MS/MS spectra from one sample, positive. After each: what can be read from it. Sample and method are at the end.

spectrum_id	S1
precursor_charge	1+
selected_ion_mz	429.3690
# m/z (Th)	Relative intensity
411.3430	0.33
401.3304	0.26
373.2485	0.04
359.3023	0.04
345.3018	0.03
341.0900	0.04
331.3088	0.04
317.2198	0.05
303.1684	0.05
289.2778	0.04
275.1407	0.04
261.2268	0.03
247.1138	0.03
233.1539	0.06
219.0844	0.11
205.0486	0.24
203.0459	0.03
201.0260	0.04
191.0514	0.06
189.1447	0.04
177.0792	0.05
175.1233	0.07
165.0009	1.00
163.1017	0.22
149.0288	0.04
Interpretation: The ion is C29H49O2+. This scan alone may not settle the call. Much of the strong signal is not assigned to this ion. Elutes at 2881 s.

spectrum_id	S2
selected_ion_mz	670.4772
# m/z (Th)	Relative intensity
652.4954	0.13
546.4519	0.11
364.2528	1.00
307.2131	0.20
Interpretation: The ion is C37H69NO7P+. This scan alone may not settle the call. Elutes at 3051 s.

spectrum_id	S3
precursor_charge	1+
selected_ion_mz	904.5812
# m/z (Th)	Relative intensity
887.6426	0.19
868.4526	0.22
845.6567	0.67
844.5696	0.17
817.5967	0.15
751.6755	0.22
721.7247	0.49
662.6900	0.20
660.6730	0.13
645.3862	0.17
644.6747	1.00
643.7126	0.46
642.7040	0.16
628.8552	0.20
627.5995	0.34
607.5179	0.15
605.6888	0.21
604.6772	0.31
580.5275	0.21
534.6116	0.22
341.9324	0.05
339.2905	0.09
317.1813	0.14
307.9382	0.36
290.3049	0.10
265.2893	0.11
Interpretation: Best ion formula, uncertain: C47H87NO13P+. Elutes at 2926 s.

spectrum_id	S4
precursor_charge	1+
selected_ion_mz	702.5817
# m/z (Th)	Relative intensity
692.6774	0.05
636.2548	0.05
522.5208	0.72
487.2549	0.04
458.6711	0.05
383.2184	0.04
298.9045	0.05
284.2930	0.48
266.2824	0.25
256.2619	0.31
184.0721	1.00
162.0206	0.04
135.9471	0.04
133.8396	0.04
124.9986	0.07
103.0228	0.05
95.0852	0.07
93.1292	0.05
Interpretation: Neutral losses: C6H12O6 to 522.5208. Fragments with one fitting formula: 95.0852 C7H11+. No confident formula. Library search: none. Elutes at 3186 s.

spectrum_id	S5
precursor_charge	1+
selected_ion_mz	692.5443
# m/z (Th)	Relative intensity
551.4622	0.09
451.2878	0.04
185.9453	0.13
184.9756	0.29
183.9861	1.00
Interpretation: Reads as inorganic or metal-containing ion. Estimated probability 0.65. Elutes at 3178 s.

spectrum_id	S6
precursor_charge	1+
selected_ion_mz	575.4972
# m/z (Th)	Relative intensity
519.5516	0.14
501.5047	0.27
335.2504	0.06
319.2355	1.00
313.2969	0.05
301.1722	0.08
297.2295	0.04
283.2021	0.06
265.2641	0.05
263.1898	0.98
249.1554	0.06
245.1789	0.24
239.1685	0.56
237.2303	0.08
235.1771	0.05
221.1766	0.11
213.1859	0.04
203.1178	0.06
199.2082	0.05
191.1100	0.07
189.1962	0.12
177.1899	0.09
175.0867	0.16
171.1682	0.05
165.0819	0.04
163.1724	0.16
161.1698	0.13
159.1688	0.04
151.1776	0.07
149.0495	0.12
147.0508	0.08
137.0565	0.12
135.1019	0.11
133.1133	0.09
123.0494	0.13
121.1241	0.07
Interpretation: The ion is C37H67O4+. This scan alone may not settle the call. Much of the strong signal is not assigned to this ion. Elutes at 3197 s.

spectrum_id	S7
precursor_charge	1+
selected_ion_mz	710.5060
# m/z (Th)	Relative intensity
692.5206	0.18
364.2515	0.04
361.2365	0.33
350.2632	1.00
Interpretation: The ion is C40H73NO7P+. This scan alone may not settle the call. Elutes at 3197 s.

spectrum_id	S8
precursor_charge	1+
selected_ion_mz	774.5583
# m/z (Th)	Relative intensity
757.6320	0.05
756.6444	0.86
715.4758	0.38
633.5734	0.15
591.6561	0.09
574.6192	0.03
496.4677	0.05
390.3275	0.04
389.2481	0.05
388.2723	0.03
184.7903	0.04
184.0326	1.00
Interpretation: Best ion formula, uncertain: C42H81NO9P+. Elutes at 3141 s.

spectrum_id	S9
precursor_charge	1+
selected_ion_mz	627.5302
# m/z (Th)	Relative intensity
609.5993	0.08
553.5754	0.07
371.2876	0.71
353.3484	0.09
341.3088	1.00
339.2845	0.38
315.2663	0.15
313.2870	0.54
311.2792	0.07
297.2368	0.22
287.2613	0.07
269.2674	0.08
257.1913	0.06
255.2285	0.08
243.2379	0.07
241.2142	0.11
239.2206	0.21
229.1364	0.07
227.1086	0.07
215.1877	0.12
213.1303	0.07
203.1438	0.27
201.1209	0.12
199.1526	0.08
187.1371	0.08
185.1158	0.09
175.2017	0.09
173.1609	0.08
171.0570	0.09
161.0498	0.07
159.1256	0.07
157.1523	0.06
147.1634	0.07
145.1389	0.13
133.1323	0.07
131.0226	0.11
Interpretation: Best ion formula, uncertain: C41H71O4+. Much of the strong signal is not assigned to this ion. Elutes at 2856 s.

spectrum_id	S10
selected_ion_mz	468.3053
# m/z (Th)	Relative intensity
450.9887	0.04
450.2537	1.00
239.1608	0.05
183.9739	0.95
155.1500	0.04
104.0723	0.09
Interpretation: Best ion formula, uncertain: C22H47NO7P+. This scan alone may not settle the call. Much of the strong signal is not assigned to this ion. Elutes at 3034 s.

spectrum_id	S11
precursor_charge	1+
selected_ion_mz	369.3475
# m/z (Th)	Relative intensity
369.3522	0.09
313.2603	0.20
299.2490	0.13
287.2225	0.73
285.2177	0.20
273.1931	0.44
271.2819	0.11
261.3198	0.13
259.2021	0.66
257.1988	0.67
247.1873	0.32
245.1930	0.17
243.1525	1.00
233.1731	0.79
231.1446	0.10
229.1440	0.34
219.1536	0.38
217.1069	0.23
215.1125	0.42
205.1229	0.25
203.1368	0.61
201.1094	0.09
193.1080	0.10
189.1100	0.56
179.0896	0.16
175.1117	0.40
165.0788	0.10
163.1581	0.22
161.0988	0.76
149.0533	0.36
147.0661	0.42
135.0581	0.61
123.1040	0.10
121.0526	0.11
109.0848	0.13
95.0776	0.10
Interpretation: The ion is C27H45+. This scan alone may not settle the call. Much of the strong signal is not assigned to this ion. Elutes at 3019 s.

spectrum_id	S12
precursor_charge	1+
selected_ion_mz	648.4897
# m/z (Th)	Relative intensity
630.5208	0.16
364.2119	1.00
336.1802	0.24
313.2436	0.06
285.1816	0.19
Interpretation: The ion is C35H71NO7P+. This scan alone may not settle the call. Much of the strong signal is not assigned to this ion. Elutes at 3240 s.

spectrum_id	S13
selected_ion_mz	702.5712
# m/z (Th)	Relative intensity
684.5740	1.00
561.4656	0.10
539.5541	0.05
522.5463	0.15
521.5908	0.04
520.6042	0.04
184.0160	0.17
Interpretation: Best ion formula, uncertain: C40H81NO6P+. This scan alone may not settle the call. Elutes at 3102 s.

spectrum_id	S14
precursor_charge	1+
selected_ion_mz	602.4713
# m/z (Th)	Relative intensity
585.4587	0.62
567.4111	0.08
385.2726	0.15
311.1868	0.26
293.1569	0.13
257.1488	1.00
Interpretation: The ion is C37H64NO5+. This scan alone may not settle the call. Much of the strong signal is not assigned to this ion. Elutes at 3054 s.

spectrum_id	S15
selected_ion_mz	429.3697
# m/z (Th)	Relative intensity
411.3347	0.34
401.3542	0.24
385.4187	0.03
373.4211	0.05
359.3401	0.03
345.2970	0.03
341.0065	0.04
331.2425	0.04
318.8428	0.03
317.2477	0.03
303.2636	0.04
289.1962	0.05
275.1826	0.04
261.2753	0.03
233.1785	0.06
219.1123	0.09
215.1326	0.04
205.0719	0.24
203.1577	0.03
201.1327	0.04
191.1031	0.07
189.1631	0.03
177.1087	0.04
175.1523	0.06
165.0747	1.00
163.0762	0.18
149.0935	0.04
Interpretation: The ion is C29H49O2+. This scan alone may not settle the call. Much of the strong signal is not assigned to this ion. Elutes at 3037 s.

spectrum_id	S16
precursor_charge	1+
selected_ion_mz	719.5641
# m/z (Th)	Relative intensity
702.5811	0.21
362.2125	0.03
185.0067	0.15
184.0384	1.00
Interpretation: Formula candidates: C39H80N2O7P+ (score 0.47, explains 79%). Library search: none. Elutes at 2932 s.

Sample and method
Sample origin: Mus musculus
Study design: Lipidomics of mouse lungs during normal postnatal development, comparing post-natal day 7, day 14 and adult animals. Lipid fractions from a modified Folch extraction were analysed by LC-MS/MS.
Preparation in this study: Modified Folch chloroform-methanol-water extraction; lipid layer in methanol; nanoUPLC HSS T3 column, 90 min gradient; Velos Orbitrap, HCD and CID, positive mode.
Strain: C57BL/6J
Material: lung
Method: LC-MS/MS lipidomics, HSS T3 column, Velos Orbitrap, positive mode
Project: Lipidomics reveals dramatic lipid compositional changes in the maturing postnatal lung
